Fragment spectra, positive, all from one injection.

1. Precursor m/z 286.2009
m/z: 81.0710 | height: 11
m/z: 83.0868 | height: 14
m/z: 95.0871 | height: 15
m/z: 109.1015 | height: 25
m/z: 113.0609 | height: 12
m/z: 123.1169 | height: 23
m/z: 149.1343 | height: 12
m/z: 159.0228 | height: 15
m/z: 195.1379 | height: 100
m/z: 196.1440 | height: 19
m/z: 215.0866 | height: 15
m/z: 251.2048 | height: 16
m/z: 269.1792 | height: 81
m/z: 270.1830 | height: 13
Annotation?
Best ion formula, uncertain: C15H28NO4+. Another ion of the same compound would help confirm this. Retention time: 5.0 min.

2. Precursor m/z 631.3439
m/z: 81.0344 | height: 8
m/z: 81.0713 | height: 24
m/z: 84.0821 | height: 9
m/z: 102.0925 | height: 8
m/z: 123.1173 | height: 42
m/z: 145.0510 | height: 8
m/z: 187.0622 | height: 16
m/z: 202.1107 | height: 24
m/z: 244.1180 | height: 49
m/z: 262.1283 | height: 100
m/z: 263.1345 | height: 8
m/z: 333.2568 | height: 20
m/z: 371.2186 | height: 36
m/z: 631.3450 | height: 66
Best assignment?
Small ions: 81.0344 C5H5O+. Retention time: 3.9 min.

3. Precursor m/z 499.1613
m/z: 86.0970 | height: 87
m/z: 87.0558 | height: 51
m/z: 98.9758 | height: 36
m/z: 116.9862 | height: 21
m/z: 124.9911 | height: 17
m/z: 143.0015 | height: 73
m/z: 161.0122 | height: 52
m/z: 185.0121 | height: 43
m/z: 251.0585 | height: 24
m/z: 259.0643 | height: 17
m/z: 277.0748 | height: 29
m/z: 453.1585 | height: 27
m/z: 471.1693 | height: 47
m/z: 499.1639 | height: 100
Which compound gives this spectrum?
Precursor loses CH2O2 to 453.1585. Small ions: 87.0558 C3H7N2O+, 86.0970 C5H12N+. Possible markers: 86.0970 (leucine or isoleucine immonium). Retention time: 4.9 min.

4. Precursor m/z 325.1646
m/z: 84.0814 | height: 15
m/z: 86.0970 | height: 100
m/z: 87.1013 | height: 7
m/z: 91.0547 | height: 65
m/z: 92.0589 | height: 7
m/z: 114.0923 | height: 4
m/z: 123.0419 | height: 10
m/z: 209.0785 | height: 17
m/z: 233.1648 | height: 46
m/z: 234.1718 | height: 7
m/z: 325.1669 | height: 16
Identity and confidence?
Small ions: 91.0547 C7H7+, 86.0970 C5H12N+, 84.0814 C5H10N+. Possible markers: 91.0547 (benzyl or tropylium), 86.0970 (leucine or isoleucine immonium), 84.0814 (lysine or pipecolate immonium). Retention time: 3.4 min.

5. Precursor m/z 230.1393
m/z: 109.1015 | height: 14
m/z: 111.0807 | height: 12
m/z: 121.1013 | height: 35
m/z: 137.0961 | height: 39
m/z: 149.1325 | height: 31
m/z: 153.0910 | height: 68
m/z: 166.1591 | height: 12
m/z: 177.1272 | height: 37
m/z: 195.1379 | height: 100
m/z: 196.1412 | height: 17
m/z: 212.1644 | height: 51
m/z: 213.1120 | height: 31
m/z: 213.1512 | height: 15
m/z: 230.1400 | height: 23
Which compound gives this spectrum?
Best ion formula, uncertain: C11H20NO4+. Another ion of the same compound would help confirm this. Retention time: 3.4 min.

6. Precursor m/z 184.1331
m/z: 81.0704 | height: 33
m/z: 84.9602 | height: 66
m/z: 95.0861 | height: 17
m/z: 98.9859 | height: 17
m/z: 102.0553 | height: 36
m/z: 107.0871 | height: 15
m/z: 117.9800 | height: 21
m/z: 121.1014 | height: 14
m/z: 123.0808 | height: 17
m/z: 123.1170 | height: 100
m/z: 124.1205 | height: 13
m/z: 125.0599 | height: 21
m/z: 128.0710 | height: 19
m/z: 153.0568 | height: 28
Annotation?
Composition C10H18NO2+; not identified further. Retention time: 3.2 min.

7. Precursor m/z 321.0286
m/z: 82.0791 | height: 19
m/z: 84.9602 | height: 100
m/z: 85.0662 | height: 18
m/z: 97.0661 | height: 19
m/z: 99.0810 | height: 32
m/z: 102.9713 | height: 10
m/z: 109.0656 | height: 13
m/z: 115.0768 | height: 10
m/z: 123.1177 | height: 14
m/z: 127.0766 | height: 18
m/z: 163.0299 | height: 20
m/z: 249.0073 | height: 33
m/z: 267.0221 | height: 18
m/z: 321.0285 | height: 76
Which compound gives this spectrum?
Small ions: 109.0656 C7H9O+, 99.0810 C6H11O+. Retention time: 3.3 min.

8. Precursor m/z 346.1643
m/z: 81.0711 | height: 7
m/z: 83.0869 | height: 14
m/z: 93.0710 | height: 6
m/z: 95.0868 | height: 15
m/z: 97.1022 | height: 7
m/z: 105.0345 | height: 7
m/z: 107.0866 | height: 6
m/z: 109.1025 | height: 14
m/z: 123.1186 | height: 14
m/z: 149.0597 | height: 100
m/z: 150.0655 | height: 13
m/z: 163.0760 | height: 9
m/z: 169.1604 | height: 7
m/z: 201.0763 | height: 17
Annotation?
Best ion formula, uncertain: C19H24NO5+. Estimated probability 0.81. Retention time: 5.1 min.
Peaks:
- 93.0710: C7H9+
- 97.1022: C7H13+
- 105.0345: C7H5O+
- 107.0866: C8H11+
- 149.0597: C9H9O2+ loss of C10H15NO3
- 163.0760: C10H11O2+ loss of C9H13NO3
- 201.0763: C9H13O5+ loss of C10H11N

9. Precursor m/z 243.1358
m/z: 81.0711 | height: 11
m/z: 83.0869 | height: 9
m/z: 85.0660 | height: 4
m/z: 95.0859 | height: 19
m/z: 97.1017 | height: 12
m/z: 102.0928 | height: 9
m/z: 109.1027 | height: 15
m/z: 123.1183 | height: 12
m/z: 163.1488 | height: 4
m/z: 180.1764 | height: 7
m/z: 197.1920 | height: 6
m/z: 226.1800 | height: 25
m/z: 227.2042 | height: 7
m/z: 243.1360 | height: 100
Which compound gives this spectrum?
Composition C14H20NaO2+; not identified further. Another ion of the same compound would help confirm this. Retention time: 5.2 min.

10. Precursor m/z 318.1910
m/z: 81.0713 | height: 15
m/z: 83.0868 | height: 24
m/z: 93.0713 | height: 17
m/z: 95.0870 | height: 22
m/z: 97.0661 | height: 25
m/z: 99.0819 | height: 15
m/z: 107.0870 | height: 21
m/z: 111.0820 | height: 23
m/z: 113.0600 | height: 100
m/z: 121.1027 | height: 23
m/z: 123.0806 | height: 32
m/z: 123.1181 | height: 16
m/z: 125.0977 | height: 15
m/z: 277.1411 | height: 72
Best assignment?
Best ion formula, uncertain: C15H28NO6+. This spectrum alone may not be enough to confirm it. Retention time: 4.3 min.

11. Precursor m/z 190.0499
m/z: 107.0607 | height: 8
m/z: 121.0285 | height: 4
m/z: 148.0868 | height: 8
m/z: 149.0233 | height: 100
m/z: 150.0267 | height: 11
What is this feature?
Best ion formula, uncertain: C10H8NO3+. This spectrum alone may not be enough to confirm it. Estimated probability 0.83. Retention time: 5.4 min.
Peaks:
- 149.0233: C8H5O3+ loss of C2H3N

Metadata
Listed for the study as a whole: Homo sapiens, environmental samples
MS platform: Orbitrap (Q-Exactive)
Study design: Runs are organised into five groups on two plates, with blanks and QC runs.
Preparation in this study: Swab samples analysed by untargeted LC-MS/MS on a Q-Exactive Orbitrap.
Material: swab
